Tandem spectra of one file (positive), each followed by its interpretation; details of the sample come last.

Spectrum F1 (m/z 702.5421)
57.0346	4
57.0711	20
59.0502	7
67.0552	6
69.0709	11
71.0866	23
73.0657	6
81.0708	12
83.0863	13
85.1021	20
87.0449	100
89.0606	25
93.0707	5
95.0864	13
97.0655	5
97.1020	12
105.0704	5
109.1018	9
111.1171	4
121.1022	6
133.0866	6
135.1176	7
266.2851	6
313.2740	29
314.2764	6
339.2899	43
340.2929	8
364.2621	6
Ion formula C39H77NO7P+; adduct and structure open. Class: Glycerophospholipids. This scan alone may not settle the call. Retention 911 s.
Annotated peaks: m/z 364.2621 C18H39NO4P+ | m/z 339.2899 C21H39O3+ | m/z 313.2740 C19H37O3+ | m/z 266.2851 C18H36N+ | m/z 135.1176 C10H15+ | m/z 121.1022 C9H13+ | m/z 111.1171 C8H15+ | m/z 109.1018 C8H13+ | m/z 105.0704 C8H9+ | m/z 97.1020 C7H13+ | m/z 97.0655 C6H9O+ | m/z 95.0864 C7H11+ | m/z 93.0707 C7H9+ | m/z 87.0449 C4H7O2+ | m/z 85.1021 C6H13+ | m/z 83.0863 C6H11+ | m/z 81.0708 C6H9+ | m/z 73.0657 C4H9O+ | m/z 71.0866 C5H11+ | m/z 69.0709 C5H9+ | m/z 67.0552 C5H7+ | m/z 59.0502 C3H7O+ | m/z 57.0346 C3H5O+

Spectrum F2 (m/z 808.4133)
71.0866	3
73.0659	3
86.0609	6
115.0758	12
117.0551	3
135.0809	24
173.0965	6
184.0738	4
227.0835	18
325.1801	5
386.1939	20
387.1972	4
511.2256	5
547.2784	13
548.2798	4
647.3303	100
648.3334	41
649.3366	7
By mass alone: 135.0809 C9H11O+, 115.0758 C6H11O2+, 86.0609 C4H8NO+. No confident formula. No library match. Retention 911 s.

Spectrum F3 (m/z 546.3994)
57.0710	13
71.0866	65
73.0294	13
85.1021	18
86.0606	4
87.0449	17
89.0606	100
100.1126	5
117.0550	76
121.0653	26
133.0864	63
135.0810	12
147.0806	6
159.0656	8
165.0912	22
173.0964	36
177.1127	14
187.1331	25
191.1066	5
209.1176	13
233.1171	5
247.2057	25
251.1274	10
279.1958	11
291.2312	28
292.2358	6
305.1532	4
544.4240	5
Tentatively CCCCCCCCCc1ccc(OCCOCCOCCOCCOCCOCCOCCO)cc1 or a related isomer (C29H52O8, [M+NH4]+). Retention 912 s.
Annotated peaks: m/z 291.2312 C19H31O2+ | m/z 279.1958 C17H27O3+ | m/z 251.1274 C14H19O4+ | m/z 247.2057 C17H27O+ | m/z 233.1171 C14H17O3+ | m/z 209.1176 C12H17O3+ | m/z 191.1066 C12H15O2+ | m/z 187.1331 C10H19O3+ | m/z 173.0964 C12H13O+ | m/z 165.0912 C10H13O2+ | m/z 159.0656 C7H11O4+ | m/z 147.0806 C10H11O+ | m/z 135.0810 C9H11O+ | m/z 121.0653 C8H9O+ | m/z 117.0550 C5H9O3+ | m/z 87.0449 C4H7O2+ | m/z 85.1021 C6H13+ | m/z 73.0294 C3H5O2+ | m/z 71.0866 C5H11+
Possible structures for C29H52O8 [M+NH4]+ (probability): CCCCCCCCCc1ccc(OCCOCCOCCOCCOCCOCCOCCO)cc1: 0.35 | other: 0.65

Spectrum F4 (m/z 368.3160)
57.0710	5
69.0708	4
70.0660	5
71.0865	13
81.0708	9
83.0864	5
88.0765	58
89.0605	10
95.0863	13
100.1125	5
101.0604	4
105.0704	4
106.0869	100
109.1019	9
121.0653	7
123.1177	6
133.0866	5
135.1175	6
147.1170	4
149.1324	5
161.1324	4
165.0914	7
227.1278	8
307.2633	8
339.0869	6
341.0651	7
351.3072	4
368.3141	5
Tentatively the lipid FA 18:2 amide of diethanolamine (C22H41NO3, [M+H]+). Retention 914 s.
Annotated peaks: m/z 368.3141 C22H42NO3+ (precursor) | m/z 307.2633 C20H35O2+ (C2H7NO lost) | m/z 165.0914 C10H13O2+ | m/z 149.1324 C11H17+ | m/z 135.1175 C10H15+ | m/z 123.1177 C9H15+ | m/z 121.0653 C8H9O+ | m/z 109.1019 C8H13+ | m/z 106.0869 C4H12NO2+ | m/z 100.1125 C6H14N+ | m/z 95.0863 C7H11+ | m/z 88.0765 C4H10NO+ | m/z 83.0864 C6H11+ | m/z 81.0708 C6H9+ | m/z 71.0865 C5H11+ | m/z 70.0660 C4H8N+ | m/z 69.0708 C5H9+ | m/z 57.0710 C4H9+

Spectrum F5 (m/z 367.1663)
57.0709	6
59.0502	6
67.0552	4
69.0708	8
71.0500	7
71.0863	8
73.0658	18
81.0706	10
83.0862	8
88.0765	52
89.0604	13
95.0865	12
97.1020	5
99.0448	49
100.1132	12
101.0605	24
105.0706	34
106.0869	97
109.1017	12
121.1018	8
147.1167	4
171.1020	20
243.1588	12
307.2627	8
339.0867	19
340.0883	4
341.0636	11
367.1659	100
Best ion formula, uncertain: C24H24NaO2+. This ion alone may not settle the call. Retention 911 s.

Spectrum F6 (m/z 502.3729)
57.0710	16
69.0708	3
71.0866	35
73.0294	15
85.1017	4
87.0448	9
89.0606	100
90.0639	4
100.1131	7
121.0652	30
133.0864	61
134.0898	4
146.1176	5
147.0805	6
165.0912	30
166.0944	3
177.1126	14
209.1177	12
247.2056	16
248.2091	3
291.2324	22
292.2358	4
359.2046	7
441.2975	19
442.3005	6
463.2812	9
Tentatively CCCCCCCCCc1ccc(OCCOCCOCCOCCOCCOCCO)cc1 or a related isomer (C27H48O7, [M+NH4]+). Class: Benzene and substituted derivatives. Retention 910 s.
Annotated peaks: m/z 247.2056 C17H27O+ | m/z 209.1177 C12H17O3+ | m/z 165.0912 C10H13O2+ | m/z 147.0805 C10H11O+ | m/z 121.0652 C8H9O+ | m/z 87.0448 C4H7O2+ | m/z 73.0294 C3H5O2+ | m/z 71.0866 C5H11+ | m/z 57.0710 C4H9+
Possible structures for C27H48O7 [M+NH4]+ (probability): CCCCCCC(C)(C)c1ccc(OCCOCCOCCOCCOCCOCCO)cc1: 0.21 | CCCCCCCCCc1ccc(OCCOCCOCCOCCOCCOCCO)cc1: 0.14 | other: 0.65

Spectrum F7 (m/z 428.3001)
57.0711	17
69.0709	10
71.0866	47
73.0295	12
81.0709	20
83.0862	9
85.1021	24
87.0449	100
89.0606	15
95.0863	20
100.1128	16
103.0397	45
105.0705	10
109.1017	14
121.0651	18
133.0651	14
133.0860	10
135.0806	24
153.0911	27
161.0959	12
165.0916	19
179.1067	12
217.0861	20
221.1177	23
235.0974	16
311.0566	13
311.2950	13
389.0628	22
C23H42NO6+; most likely C23H38O6 as [M+NH4]+. No structure assigned. Retention 916 s.
Annotated peaks: m/z 311.2950 C20H39O2+ (C3H3NO4 lost) | m/z 235.0974 C13H15O4+ (C10H27NO2 lost) | m/z 221.1177 C13H17O3+ | m/z 217.0861 C13H13O3+ | m/z 179.1067 C11H15O2+ | m/z 165.0916 C10H13O2+ | m/z 161.0959 C11H13O+ | m/z 153.0911 C9H13O2+ | m/z 135.0806 C9H11O+ | m/z 133.0651 C9H9O+ | m/z 121.0651 C8H9O+ | m/z 109.1017 C8H13+ | m/z 105.0705 C8H9+ | m/z 103.0397 C4H7O3+ | m/z 95.0863 C7H11+ | m/z 87.0449 C4H7O2+ | m/z 85.1021 C6H13+ | m/z 83.0862 C6H11+ | m/z 81.0709 C6H9+ | m/z 73.0295 C3H5O2+ | m/z 71.0866 C5H11+ | m/z 69.0709 C5H9+

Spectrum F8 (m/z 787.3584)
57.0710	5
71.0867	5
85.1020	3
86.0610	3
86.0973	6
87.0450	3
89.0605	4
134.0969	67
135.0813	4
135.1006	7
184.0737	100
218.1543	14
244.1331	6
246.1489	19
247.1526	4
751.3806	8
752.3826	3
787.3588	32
By mass alone: 134.0969 C9H12N+, 86.0973 C5H12N+. No confident formula. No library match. Retention 917 s.

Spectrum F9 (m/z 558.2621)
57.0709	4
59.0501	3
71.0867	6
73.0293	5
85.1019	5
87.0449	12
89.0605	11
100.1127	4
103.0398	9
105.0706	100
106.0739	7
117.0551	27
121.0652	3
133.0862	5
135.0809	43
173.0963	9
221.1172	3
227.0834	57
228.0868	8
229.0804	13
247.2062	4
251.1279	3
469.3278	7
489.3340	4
By mass alone: 135.0809 C9H11O+, 117.0551 C5H9O3+, 105.0706 C8H9+, 103.0398 C4H7O3+, 89.0605 C4H9O2+, 87.0449 C4H7O2+. No confident formula. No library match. Retention 914 s.

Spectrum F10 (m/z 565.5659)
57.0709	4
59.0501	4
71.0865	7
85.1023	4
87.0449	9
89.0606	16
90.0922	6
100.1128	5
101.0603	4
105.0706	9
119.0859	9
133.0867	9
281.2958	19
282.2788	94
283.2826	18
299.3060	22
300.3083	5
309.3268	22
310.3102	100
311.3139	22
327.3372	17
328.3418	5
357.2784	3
Likely N-[2-(hexadecanoylamino)ethyl]octadecanamide, CCCCCCCCCCCCCCCCCC(=O)NCCNC(=O)CCCCCCCCCCCCCCC or a close isomer (C36H72N2O2, [M+H]+). Retention 911 s.
Annotated peaks: m/z 327.3372 C20H43N2O+ | m/z 310.3102 C20H40NO+ | m/z 309.3268 C20H41N2+ | m/z 299.3060 C18H39N2O+ | m/z 282.2788 C18H36NO+ | m/z 281.2958 C18H37N2+ | m/z 119.0859 C9H11+ | m/z 105.0706 C8H9+ | m/z 100.1128 C6H14N+ | m/z 90.0922 C4H12NO+ | m/z 87.0449 C4H7O2+ | m/z 85.1023 C6H13+ | m/z 71.0865 C5H11+ | m/z 59.0501 C3H7O+
Possible structures for C36H72N2O2 [M+H]+ (probability): N-[2-(hexadecanoylamino)ethyl]octadecanamide, CCCCCCCCCCCCCCCCCC(=O)NCCNC(=O)CCCCCCCCCCCCCCC: 0.71 | other: 0.29

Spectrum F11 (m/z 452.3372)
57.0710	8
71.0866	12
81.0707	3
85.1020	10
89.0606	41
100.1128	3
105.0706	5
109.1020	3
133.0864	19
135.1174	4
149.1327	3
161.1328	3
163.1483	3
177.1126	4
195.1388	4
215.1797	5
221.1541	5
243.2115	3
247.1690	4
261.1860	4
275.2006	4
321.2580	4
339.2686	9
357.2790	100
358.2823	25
C26H46NO5+; most likely C26H42O5 as [M+NH4]+. No structure assigned. Retention 914 s.
Annotated peaks: m/z 357.2790 C24H37O2+ (C2H9NO3 lost) | m/z 339.2686 C24H35O+ (C2H11NO4 lost) | m/z 321.2580 C24H33+ (C2H13NO5 lost) | m/z 275.2006 C18H27O2+ (C8H19NO3 lost) | m/z 247.1690 C16H23O2+ | m/z 221.1541 C14H21O2+ | m/z 215.1797 C16H23+ | m/z 105.0706 C8H9+ | m/z 85.1020 C6H13+ | m/z 71.0866 C5H11+
Possible structures for C26H42O5 [M+NH4]+ (probability): CC(=O)OC1CC2CC(O)CCC2(C)C2CCC3(C)C(C(C)CCC(=O)O)CCC3C12: 0.11 | CC(=O)OC1CCC2(C)C(CCC3C2CC(O)C2(C)C(C(C)CCC(=O)O)CCC32)C1: 0.10 | CC(=O)OC1CCC2(C)C(C1)CC(O)C1C2CCC2(C)C(C(C)CCC(=O)O)CCC12: 0.09 | CC(=O)OC1CC2C(CCC3CC(O)CCC32C)C2CCC(C(C)CCC(=O)O)C12C: 0.05 | other: 0.65

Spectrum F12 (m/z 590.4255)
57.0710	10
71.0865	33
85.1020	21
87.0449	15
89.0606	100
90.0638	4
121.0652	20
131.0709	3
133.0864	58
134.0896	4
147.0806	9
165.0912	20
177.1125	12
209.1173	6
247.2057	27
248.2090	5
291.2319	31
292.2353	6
Tentatively CCCCCCCCCc1ccc(OCCOCCOCCOCCOCCOCCOCCOCCO)cc1 or a related isomer (C31H56O9, [M+NH4]+). Class: Phenol ethers. Retention 912 s.
Annotated peaks: m/z 291.2319 C19H31O2+ | m/z 247.2057 C17H27O+ | m/z 209.1173 C12H17O3+ | m/z 165.0912 C10H13O2+ | m/z 147.0806 C10H11O+ | m/z 121.0652 C8H9O+ | m/z 87.0449 C4H7O2+ | m/z 85.1020 C6H13+ | m/z 71.0865 C5H11+ | m/z 57.0710 C4H9+
Possible structures for C31H56O9 [M+NH4]+ (probability): CCCCCCCCCc1ccc(OCCOCCOCCOCCOCCOCCOCCOCCO)cc1: 0.42 | CCCCCCC(C)(C)c1ccc(OCCOCCOCCOCCOCCOCCOCCOCCO)cc1: 0.07 | CCC(C)CCC(CC)c1ccc(OCCOCCOCCOCCOCCOCCOCCOCCO)cc1: 0.03 | other: 0.48

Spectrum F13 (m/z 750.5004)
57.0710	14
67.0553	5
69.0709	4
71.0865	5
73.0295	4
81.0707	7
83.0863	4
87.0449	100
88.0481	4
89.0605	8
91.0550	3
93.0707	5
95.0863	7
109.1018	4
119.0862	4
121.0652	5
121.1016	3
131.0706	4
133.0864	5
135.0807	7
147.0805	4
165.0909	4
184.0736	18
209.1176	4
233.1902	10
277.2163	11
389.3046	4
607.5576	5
Tentatively CCCCCCCCc1ccc(OCCOCCOCCOCCOCCOCCOCCOCCOCCOCCOCCOC(C)=O)cc1 or a related isomer (C38H68O13, [M+NH4]+). Retention 909 s.
Annotated peaks: m/z 277.2163 C18H29O2+ | m/z 233.1902 C16H25O+ | m/z 209.1176 C12H17O3+ | m/z 184.0736 C9H12O4+• | m/z 165.0909 C10H13O2+ | m/z 147.0805 C10H11O+ | m/z 135.0807 C9H11O+ | m/z 133.0864 C6H13O3+ | m/z 121.0652 C8H9O+ | m/z 95.0863 C7H11+ | m/z 93.0707 C7H9+ | m/z 89.0605 C4H9O2+ | m/z 87.0449 C4H7O2+ | m/z 81.0707 C6H9+ | m/z 71.0865 C5H11+ | m/z 69.0709 C5H9+ | m/z 67.0553 C5H7+ | m/z 57.0710 C4H9+
Possible structures for C38H68O13 [M+NH4]+ (probability): CCCCCCCCc1ccc(OCCOCCOCCOCCOCCOCCOCCOCCOCCOCCOCCOC(C)=O)cc1: 0.29 | other: 0.71

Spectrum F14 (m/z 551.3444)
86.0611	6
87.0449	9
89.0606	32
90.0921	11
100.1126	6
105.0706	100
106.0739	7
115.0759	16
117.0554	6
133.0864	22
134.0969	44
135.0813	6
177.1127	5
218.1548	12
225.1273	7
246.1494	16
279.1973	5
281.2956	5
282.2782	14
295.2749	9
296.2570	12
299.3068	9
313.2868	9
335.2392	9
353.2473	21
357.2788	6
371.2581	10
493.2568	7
By mass alone: 135.0813 C9H11O+, 134.0969 C9H12N+, 133.0864 C6H13O3+, 117.0554 C5H9O3+, 115.0759 C6H11O2+, 105.0706 C8H9+, 100.1126 C6H14N+, 90.0921 C4H12NO+, 89.0606 C4H9O2+, 87.0449 C4H7O2+, 86.0611 C4H8NO+. Often a marker: 133.0864 (polyethylene glycol unit), 89.0606 (polyethylene glycol unit); isomers are possible. No confident formula. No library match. Retention 919 s.

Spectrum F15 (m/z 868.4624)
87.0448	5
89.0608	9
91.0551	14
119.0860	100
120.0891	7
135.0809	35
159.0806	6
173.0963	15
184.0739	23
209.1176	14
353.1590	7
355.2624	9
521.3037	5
By mass alone: 135.0809 C9H11O+, 119.0860 C9H11+, 91.0551 C7H7+, 87.0448 C4H7O2+. No confident formula. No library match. Retention 913 s.

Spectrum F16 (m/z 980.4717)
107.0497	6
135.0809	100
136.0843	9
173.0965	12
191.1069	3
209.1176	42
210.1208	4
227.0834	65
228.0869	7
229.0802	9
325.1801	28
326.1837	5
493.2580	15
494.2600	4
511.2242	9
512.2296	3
By mass alone: 135.0809 C9H11O+, 107.0497 C7H7O+. No confident formula. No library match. Retention 910 s.

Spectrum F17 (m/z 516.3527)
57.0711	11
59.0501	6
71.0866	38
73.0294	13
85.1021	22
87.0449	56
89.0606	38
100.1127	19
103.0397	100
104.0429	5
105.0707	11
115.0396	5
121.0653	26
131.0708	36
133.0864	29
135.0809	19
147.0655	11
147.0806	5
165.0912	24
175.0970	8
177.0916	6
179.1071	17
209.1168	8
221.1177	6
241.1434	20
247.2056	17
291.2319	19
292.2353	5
Tentatively CCCCCCCCCc1ccc(OCCOCCOCCOCCOCCOCC(=O)O)cc1 or a related isomer (C27H46O8, [M+NH4]+). Retention 912 s.
Annotated peaks: m/z 291.2319 C19H31O2+ | m/z 247.2056 C17H27O+ | m/z 241.1434 C13H21O4+ | m/z 221.1177 C13H17O3+ | m/z 209.1168 C12H17O3+ | m/z 179.1071 C11H15O2+ | m/z 177.0916 C11H13O2+ | m/z 175.0970 C8H15O4+ | m/z 165.0912 C10H13O2+ | m/z 147.0806 C10H11O+ | m/z 147.0655 C6H11O4+ | m/z 135.0809 C9H11O+ | m/z 131.0708 C6H11O3+ | m/z 121.0653 C8H9O+ | m/z 115.0396 C5H7O3+ | m/z 105.0707 C8H9+ | m/z 103.0397 C4H7O3+ | m/z 87.0449 C4H7O2+ | m/z 85.1021 C6H13+ | m/z 73.0294 C3H5O2+ | m/z 71.0866 C5H11+ | m/z 59.0501 C3H7O+
Possible structures for C27H46O8 [M+NH4]+ (probability): CCCCCCCCCc1ccc(OCCOCCOCCOCCOCCOCC(=O)O)cc1: 0.34 | CCCCCCC(C)(C)c1ccc(OCCOCCOCCOCCOCCOCC(=O)O)cc1 (in silico): 0.03 | other: 0.63

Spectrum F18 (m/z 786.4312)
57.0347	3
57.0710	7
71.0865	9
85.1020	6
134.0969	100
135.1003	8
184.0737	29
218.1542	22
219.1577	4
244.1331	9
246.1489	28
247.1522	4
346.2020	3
By mass alone: 134.0969 C9H12N+, 85.1020 C6H13+. No confident formula. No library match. Retention 910 s.

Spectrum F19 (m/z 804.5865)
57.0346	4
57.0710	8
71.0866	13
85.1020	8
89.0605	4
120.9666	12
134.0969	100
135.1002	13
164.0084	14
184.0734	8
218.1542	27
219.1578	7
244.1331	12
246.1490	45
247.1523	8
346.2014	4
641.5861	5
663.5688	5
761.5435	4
Likely the lipid PE O-40:4 (C45H84NO7P, [M+Na]+). This ion alone may not settle the call. Retention 910 s.
Annotated peaks: m/z 663.5688 C43H76NaO3+ (C2H8NO4P lost) | m/z 246.1490 C15H20NO2+ | m/z 244.1331 C15H18NO2+ | m/z 218.1542 C14H20NO+ | m/z 164.0084 C2H8NNaO4P+ | m/z 134.0969 C9H12N+ | m/z 85.1020 C6H13+ | m/z 71.0866 C5H11+

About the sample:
Organism: Fusarium fujikuroi
MS platform: Q Exactive
Study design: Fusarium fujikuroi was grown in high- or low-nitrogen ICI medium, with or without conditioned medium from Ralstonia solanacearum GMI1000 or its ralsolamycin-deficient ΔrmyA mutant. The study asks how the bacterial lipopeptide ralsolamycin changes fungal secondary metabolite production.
This injection: material: culture extract; medium: low-nitrogen ICI medium (6 mM NH4NO3); treatment: conditioned medium of R. solanacearum GMI1000 (ralsolamycin producer)
Project: Fusarium
Repository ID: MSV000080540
